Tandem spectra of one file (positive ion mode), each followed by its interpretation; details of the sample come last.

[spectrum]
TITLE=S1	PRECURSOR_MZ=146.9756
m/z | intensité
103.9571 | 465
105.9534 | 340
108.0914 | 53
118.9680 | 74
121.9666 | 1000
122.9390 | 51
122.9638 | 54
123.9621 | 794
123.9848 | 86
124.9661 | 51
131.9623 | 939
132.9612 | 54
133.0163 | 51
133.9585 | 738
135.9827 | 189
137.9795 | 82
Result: Reads as inorganic or metal-containing ion. It comes off at 896 s.

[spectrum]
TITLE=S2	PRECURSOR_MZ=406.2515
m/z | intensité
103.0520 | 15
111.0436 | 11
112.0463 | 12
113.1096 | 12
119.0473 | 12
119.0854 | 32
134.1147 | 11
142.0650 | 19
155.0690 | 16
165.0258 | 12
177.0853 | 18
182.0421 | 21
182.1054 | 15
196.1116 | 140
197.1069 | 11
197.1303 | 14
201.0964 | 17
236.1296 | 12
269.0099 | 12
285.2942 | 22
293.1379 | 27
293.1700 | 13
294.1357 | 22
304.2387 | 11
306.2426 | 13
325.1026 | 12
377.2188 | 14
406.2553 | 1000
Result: Tentatively diAMS, CC(C)(c1ccccc1)c1ccc(Nc2ccc(C(C)(C)c3ccccc3)cc2)cc1 (C30H31N, [M+H]+). It comes off at 907 s.
Peak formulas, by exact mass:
- 119.0854 C9H11+
- 142.0650 C10H8N+
- 196.1116 C14H14N+
- 197.1303 C15H17+
- 406.2553 C30H32N+ precursor

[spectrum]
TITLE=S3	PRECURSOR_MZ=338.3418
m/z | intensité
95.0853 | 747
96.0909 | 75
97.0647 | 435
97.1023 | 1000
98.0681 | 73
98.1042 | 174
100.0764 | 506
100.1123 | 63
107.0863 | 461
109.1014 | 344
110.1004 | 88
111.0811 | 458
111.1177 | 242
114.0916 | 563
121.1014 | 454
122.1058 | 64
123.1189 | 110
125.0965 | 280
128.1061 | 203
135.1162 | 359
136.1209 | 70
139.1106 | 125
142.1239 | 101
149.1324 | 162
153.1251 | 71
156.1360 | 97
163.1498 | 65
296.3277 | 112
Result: Tentatively the lipid FA 22:1 amide (C22H43NO, [M+H]+). It comes off at 914 s.
Peak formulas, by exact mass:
- 95.0853 C7H11+
- 97.0647 C6H9O+
- 97.1023 C7H13+
- 100.0764 C5H10NO+
- 100.1123 C6H14N+
- 107.0863 C8H11+
- 109.1014 C8H13+
- 111.0811 C7H11O+
- 111.1177 C8H15+
- 114.0916 C6H12NO+
- 121.1014 C9H13+
- 125.0965 C8H13O+
- 128.1061 C7H14NO+
- 135.1162 C10H15+
- 139.1106 C9H15O+
- 142.1239 C8H16NO+
- 149.1324 C11H17+
- 163.1498 C12H19+

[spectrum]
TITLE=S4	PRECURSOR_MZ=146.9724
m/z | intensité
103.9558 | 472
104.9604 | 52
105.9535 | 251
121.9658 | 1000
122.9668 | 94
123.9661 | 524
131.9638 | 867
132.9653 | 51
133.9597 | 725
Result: Reads as inorganic or metal-containing ion. It comes off at 949 s.

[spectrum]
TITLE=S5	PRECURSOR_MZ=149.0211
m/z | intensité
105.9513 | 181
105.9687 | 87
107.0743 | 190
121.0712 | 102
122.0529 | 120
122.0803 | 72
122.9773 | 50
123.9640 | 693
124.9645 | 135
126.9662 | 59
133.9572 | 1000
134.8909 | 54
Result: Reads as inorganic or metal-containing ion. It comes off at 914 s.

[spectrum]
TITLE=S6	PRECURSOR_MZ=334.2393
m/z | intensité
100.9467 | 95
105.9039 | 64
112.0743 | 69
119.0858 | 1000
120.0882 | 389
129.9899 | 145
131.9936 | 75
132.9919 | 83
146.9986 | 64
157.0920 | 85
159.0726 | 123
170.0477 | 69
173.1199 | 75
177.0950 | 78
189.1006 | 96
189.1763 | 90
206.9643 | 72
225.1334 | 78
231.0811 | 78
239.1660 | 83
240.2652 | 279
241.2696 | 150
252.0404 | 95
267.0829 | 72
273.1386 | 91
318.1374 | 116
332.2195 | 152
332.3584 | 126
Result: Tentative composition C20H32NO3+. It comes off at 971 s.

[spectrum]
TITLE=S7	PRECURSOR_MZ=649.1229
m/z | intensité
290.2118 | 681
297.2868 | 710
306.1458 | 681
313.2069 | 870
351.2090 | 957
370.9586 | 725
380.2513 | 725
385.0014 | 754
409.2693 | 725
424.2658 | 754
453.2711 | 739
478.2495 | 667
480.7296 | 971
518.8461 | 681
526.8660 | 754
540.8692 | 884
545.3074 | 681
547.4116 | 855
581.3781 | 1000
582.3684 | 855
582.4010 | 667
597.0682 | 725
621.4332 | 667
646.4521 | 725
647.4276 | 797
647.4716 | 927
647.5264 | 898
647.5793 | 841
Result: Tentative composition C27H30KO16+. Another ion of the same compound would help confirm this. It comes off at 894 s.

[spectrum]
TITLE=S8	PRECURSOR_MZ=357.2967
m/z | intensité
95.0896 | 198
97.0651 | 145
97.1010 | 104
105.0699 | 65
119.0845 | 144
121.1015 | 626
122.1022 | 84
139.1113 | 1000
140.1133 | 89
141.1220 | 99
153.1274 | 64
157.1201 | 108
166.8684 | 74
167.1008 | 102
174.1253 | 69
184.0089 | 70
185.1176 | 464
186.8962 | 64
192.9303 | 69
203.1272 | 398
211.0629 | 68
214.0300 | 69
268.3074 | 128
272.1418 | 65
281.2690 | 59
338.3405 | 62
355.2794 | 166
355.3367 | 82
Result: Tentative composition C21H41O4+. This scan alone may not settle the call. It comes off at 891 s.
Peak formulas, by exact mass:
- 97.0651 C6H9O+
- 97.1010 C7H13+
- 105.0699 C8H9+
- 119.0845 C9H11+
- 121.1015 C9H13+
- 139.1113 C9H15O+
- 153.1274 C10H17O+
- 185.1176 C10H17O3+
- 203.1272 C10H19O4+

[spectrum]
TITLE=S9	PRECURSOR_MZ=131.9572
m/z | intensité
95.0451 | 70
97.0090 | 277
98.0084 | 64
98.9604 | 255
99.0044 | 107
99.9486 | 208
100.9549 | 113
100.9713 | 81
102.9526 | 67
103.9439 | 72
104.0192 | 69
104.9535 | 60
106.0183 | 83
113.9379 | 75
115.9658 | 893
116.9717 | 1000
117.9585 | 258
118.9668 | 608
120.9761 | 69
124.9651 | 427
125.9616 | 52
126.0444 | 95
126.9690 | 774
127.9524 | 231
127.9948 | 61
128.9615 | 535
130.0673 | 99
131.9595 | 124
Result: Reads as inorganic or metal-containing ion. It comes off at 894 s.

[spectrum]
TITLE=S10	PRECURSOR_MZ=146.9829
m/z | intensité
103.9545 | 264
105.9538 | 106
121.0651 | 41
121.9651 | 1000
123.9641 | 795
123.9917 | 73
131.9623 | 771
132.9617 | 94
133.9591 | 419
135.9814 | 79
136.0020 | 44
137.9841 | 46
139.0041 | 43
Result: Reads as inorganic or metal-containing ion. It comes off at 903 s.

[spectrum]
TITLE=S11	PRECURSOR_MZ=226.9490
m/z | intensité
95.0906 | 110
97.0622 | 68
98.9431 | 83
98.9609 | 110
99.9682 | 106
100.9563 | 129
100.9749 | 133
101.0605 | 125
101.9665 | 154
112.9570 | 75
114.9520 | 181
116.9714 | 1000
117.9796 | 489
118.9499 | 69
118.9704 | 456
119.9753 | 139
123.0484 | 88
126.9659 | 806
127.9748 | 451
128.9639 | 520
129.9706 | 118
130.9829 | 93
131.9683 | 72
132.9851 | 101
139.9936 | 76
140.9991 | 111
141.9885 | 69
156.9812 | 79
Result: Reads as inorganic or metal-containing ion. It comes off at 889 s.

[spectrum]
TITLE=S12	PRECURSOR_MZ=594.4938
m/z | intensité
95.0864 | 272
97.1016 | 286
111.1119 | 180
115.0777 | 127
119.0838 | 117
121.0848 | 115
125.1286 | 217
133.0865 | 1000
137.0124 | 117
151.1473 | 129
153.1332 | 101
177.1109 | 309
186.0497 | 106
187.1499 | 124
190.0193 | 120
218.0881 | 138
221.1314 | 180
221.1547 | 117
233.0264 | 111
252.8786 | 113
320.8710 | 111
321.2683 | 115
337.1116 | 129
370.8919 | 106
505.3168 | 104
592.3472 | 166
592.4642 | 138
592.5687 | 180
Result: Likely formula C32H64O8 ([M+NH4]+, ion C32H68NO8+). This scan alone may not settle the call. It comes off at 901 s.
Ranked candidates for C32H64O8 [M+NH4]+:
- 0.46 CCCCCCCCC=CCCCCCCCCOCCOCCOCCOCCOCCOCCOCCO
- 0.54 something else
Peak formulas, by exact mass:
- 95.0864 C7H11+
- 97.1016 C7H13+
- 119.0838 C9H11+
- 121.0848 C5H13O3+
- 151.1473 C11H19+
- 187.1499 C14H19+
- 221.1314 C17H17+
- 221.1547 C14H21O2+

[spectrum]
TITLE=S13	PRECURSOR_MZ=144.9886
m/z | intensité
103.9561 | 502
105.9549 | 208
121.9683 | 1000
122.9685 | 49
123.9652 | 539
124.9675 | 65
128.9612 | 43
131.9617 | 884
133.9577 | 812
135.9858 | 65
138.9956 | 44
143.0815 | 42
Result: Reads as inorganic or metal-containing ion. It comes off at 984 s.

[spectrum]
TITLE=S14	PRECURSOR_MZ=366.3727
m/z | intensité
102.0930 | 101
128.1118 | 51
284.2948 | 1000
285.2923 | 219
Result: Likely formula C24H47NO ([M+H]+, ion C24H48NO+). This scan alone may not settle the call. It comes off at 944 s.
Ranked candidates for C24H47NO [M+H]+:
- 0.23 N-cyclohexyloctadecanamide, CCCCCCCCCCCCCCCCCC(=O)NC1CCCCC1
- 0.77 something else
Peak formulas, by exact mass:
- 102.0930 C5H12NO+
- 284.2948 C18H38NO+ (loss of C6H10)

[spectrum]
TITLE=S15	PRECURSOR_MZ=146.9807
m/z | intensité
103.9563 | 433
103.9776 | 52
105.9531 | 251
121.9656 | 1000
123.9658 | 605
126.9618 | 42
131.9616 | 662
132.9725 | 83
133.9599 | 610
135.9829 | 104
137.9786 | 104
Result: Reads as inorganic or metal-containing ion. It comes off at 904 s.

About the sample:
Source: Penicillium solitum
Acquired on: compact
Preparation in this study: Cultures grown on Cheese Curd Agar, extracted with acetonitrile, analysed by LC-MS/MS on a Bruker compact instrument.
Method: LC-MS/MS, Bruker compact
Genotype: wild type
Extract: acetonitrile
Medium: Cheese Curd Agar
Study: 20200304 WT laeA P.solitum extracts
Accession: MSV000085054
